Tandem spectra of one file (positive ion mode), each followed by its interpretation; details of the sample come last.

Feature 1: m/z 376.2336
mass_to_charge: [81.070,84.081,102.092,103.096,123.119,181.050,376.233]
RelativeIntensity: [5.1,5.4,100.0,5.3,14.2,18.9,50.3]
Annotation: Tentative formulas, best first: C18H34NO7+, score 0.47. Fragments with one fitting formula: 102.092 C5H12NO+, 84.081 C5H10N+, 81.070 C6H9+. Elutes at 96 s.

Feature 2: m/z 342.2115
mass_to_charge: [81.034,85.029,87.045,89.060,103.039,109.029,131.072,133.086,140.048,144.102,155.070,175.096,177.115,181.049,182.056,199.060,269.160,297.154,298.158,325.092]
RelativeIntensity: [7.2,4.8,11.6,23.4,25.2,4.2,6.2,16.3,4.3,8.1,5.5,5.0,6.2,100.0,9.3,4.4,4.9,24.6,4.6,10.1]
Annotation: Ion formula probably C14H32NO8+. Estimated probability 0.67. Elutes at 96 s.
Peak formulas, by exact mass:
  81.034 C5H5O+
  85.029 C4H5O2+
  87.045 C4H7O2+
  89.060 C4H9O2+
  103.039 C4H7O3+
  109.029 C6H5O2+
  155.070 C8H11O3+
  175.096 C8H15O4+
  181.049 C9H9O4+
  269.160 C11H25O7+
  297.154 C12H25O8+

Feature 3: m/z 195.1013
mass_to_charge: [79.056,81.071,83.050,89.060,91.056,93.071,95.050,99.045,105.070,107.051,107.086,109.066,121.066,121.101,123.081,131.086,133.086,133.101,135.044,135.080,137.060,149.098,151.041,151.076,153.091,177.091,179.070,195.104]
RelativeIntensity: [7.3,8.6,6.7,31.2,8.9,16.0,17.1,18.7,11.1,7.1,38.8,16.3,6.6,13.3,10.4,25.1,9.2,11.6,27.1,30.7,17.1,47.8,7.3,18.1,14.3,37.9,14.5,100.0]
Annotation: Losses from the precursor: H2O to 177.091, C2H2O to 153.091, C2H4O2 to 135.080, CH2O2 + H2O to 131.086. Fragments with one fitting formula: 131.086 C10H11+, 123.081 C8H11O+, 121.101 C9H13+, 107.086 C8H11+, 105.070 C8H9+, 99.045 C5H7O2+, 95.050 C6H7O+, 89.060 C4H9O2+. Often a marker: 89.060 (polyethylene glycol unit); isomers are possible. Elutes at 86 s.

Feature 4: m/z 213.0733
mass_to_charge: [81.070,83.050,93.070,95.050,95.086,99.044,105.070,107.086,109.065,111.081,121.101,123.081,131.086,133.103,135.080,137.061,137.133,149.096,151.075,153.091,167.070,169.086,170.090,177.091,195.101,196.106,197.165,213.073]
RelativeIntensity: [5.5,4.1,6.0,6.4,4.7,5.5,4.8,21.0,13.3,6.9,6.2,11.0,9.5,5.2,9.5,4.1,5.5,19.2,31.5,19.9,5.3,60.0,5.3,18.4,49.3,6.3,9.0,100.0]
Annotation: Ion formula probably C8H14NaO5+. Another ion of the same compound would help confirm this. Elutes at 86 s.

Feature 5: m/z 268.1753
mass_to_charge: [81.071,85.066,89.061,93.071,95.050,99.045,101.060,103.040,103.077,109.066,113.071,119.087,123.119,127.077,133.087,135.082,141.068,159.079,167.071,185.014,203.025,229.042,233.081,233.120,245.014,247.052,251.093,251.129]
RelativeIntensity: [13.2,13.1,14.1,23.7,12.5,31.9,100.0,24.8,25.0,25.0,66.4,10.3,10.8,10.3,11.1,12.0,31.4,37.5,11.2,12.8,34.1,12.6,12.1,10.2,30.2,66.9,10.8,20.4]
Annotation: Ion formula probably C11H26NO6+. A better scan would help confirm this. Much of the strong signal is not assigned to this ion. Elutes at 89 s.

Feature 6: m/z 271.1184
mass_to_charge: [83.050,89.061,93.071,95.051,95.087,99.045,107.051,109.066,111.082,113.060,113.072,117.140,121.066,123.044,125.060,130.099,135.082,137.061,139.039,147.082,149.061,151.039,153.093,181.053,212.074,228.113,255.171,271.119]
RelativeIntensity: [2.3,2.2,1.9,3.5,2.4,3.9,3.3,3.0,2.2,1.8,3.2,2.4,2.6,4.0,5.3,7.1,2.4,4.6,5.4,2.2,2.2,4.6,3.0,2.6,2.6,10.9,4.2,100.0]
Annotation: Losses from the precursor: HNCO to 228.113, C2H8NO4P to 130.099, C6H10O4 to 125.060, C6H10O5 to 109.066. Fragments with one fitting formula: 123.044 C7H7O2+, 113.060 C6H9O2+, 99.045 C5H7O2+, 93.071 C7H9+, 89.061 C4H9O2+. Often a marker: 89.061 (polyethylene glycol unit); isomers are possible. Elutes at 95 s.

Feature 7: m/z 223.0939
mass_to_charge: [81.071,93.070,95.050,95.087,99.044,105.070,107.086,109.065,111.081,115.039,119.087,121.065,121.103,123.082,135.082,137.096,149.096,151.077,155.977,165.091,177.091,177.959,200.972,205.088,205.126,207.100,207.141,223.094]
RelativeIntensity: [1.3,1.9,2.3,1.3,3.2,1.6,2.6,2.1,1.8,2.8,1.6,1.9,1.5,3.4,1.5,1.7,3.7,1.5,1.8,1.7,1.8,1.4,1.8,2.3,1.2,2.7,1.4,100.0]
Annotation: Ion formula probably C10H16NaO4+. Elutes at 95 s.

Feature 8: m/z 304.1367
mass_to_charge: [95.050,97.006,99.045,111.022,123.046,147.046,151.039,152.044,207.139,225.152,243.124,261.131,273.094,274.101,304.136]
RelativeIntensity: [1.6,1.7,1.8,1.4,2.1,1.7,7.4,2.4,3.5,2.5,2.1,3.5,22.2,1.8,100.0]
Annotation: Ion formula probably C11H23NNaO7+. Another ion of the same compound would help confirm this. Estimated probability 0.73. Elutes at 88 s.
Peak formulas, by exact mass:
  151.039 C8H7O3+
  261.131 C10H22NaO6+
  273.094 C10H18NaO7+
  304.136 precursor

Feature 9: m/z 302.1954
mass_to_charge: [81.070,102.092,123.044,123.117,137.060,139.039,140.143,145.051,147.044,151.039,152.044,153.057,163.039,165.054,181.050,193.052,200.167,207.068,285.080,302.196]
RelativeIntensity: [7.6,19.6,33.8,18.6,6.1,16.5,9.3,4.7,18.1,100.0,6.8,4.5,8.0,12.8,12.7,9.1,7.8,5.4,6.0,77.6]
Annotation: Tentatively CC1(C)CC(OC(=O)CCC(=O)O)CC(C)(C)N1CCO (C15H27NO5, [M+H]+). A better scan would help confirm this. Estimated probability 0.65. Elutes at 85 s.
Peak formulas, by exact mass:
  81.070 C6H9+
  102.092 C5H12NO+
  123.044 C7H7O2+
  123.117 C9H15+
  137.060 C8H9O2+
  139.039 C7H7O3+
  140.143 C9H18N+
  147.044 C9H7O2+
  151.039 C8H7O3+
  163.039 C9H7O3+
  165.054 C9H9O3+
  302.196 precursor
Ranked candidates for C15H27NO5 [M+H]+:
  0.65 CC1(C)CC(OC(=O)CCC(=O)O)CC(C)(C)N1CCO
  0.35 none of these

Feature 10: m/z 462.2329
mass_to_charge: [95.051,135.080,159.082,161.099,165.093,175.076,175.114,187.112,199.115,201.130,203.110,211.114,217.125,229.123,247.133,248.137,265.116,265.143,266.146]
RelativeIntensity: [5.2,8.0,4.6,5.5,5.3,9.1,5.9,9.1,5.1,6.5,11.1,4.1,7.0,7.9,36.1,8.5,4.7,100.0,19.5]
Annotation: C21H36NO10+; most likely C21H32O10 as [M+NH4]+. No structure assigned. A better scan would help confirm this. Estimated probability 0.90. Elutes at 94 s.
Peak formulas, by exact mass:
  135.080 C9H11O+
  175.076 C11H11O2+
  187.112 C13H15O+
  229.123 C15H17O2+
  247.133 C15H19O3+
  265.143 C15H21O4+
Ranked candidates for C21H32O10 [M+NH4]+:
  0.40 dihydrophaseic acid 4-O-glucoside, CC(C=CC1(O)C2(C)COC1(C)CC(OC1OC(CO)C(O)C(O)C1O)C2)=CC(=O)O
  0.10 CC1C2(OC3OC(CO)C(O)C(O)C3O)CC34CC(=O)OC3(CC(O)C4C)C1(C)CO2
  0.50 none of these

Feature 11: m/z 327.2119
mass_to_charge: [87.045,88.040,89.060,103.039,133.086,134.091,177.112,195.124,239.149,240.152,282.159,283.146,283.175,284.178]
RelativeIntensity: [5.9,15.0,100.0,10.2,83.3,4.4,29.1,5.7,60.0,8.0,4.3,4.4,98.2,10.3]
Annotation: C13H31N2O7+; most likely C13H27NO7 as [M+NH4]+. No structure assigned. Estimated probability 0.78. Elutes at 88 s.
Peak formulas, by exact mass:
  87.045 C4H7O2+
  88.040 C3H6NO2+
  89.060 C4H9O2+
  103.039 C4H7O3+
  177.112 C8H17O4+
  195.124 C8H19O5+
  239.149 C10H23O6+
  283.175 C12H27O7+

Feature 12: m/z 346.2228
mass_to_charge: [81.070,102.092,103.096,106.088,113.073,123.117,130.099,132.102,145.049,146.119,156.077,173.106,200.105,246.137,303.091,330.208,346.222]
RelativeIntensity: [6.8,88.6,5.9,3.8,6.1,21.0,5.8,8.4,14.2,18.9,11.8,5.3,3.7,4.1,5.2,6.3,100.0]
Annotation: C17H32NO6+; most likely C17H31NO6 as [M+H]+. No structure assigned. A better scan would help confirm this. Estimated probability 0.78. Elutes at 83 s.
Peak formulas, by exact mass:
  81.070 C6H9+
  102.092 C5H12NO+
  123.117 C9H15+
  132.102 C6H14NO2+
  145.049 C6H9O4+
  346.222 precursor
Ranked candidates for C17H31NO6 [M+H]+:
  0.11 CC1(C)CC(OC(=O)CCC(=O)OCCO)CC(C)(C)N1CCO (in silico)
  0.04 CC1(C)CC(OCCOC(=O)CCC(=O)O)CC(C)(C)N1CCO (in silico)
  0.85 none of these

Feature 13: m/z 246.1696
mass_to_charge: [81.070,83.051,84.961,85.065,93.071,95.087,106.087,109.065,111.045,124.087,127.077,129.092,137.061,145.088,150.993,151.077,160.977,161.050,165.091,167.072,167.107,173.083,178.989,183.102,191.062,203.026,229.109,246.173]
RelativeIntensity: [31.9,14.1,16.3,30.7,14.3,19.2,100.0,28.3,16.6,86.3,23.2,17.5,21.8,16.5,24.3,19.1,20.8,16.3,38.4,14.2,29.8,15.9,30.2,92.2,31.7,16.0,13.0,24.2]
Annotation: The ion is C12H24NO4+. Elutes at 90 s.

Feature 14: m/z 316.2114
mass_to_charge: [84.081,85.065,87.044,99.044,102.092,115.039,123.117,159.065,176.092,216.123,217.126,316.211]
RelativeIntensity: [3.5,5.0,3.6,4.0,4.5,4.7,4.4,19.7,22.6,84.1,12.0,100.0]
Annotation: Tentatively COC(=O)CCC(=O)OCCN1C(C)(C)CC(O)CC1(C)C (C16H29NO5, [M+H]+). Estimated probability 0.65. Elutes at 91 s.
Peak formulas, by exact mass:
  84.081 C5H10N+
  85.065 C5H9O+
  87.044 C4H7O2+
  99.044 C5H7O2+
  102.092 C5H12NO+
  115.039 C5H7O3+
  123.117 C9H15+
  159.065 C7H11O4+
  176.092 C7H14NO4+
  216.123 C10H18NO4+
  316.211 precursor
Ranked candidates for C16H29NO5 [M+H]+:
  0.65 COC(=O)CCC(=O)OCCN1C(C)(C)CC(O)CC1(C)C
  0.06 C=C(CC(=O)OC)OOCCN1C(C)(C)CC(O)CC1(C)C
  0.03 COC(=O)CCC(=O)OCCN1C(C)(C)CCC(O)C1(C)C
  0.26 none of these

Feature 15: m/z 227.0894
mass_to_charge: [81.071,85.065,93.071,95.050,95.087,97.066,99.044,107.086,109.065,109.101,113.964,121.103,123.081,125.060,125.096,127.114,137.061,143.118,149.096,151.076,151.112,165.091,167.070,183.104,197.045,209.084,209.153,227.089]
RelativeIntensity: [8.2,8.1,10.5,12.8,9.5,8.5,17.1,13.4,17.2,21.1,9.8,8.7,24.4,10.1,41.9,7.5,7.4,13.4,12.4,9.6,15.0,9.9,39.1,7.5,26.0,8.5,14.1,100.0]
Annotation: The ion is C9H16NaO5+. Another ion of the same compound would help confirm this. Elutes at 95 s.

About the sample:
Source given for the study: environmental samples
Acquired on: Q Exactive
Preparation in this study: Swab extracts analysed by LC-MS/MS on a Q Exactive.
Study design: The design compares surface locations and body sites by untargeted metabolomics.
Material: car surface swab
Area: driver
Study: MS Human habitat Group 3
